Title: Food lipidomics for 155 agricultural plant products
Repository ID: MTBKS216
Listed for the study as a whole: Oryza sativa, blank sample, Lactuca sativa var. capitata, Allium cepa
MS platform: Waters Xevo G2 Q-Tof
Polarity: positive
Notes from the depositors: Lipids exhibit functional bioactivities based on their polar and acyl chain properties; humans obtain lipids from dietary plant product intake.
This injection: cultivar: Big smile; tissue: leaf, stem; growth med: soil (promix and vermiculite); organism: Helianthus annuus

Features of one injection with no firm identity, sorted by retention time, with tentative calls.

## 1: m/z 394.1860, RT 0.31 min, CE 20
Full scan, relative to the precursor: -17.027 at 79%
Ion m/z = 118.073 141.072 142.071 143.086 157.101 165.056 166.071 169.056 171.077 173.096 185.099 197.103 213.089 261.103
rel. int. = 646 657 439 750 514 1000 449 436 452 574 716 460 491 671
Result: Best ion formula, uncertain: C20H28NO7+.

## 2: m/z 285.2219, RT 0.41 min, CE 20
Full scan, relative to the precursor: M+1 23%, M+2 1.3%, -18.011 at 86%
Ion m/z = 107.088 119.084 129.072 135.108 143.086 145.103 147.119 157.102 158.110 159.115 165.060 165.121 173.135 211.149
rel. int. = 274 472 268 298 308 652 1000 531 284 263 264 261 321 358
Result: Best ion formula, uncertain: C20H29O+. Some main peaks are unassigned, so the spectrum may be mixed.

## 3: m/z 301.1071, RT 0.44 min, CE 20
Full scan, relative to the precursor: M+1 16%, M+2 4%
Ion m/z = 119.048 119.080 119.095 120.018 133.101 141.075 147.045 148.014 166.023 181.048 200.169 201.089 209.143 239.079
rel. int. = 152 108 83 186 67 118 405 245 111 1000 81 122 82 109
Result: The ion is C17H17O5+.

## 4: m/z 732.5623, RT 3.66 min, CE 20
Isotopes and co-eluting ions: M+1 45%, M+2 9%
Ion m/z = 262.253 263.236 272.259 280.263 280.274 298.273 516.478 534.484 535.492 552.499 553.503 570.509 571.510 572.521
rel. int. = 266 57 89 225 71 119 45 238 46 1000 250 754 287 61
ion = [C18H32N+] [C18H31O+] [C16H34NO2+] [C18H34NO+] - [C18H36NO2+] - [C34H64NO3+] [C38H63O+] [C34H66NO4+] - [C34H68NO5+] - [C34H70NO5+]
Result: A weak lead: HexCer 34:1;O4, C40H77NO10, [M+H]+. (p = 0.50)

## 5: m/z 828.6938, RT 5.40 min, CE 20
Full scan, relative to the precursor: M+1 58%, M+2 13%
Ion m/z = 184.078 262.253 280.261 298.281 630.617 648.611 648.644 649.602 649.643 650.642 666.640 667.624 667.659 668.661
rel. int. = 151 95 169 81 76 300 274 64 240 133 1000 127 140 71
ion = - [C18H32N+] [C18H34NO+] - [C42H80NO2+] [C45H78NO+] [C46H82N+] - - [C42H84NO3+] [C42H84NO4+] [C42H83O5+] [C43H87O4+] [C42H86NO4+]
Result: Likely the lipid HexCer 42:1;O3 (C48H93NO9, [M+H]+). A better scan would help confirm this. (p = 0.76)
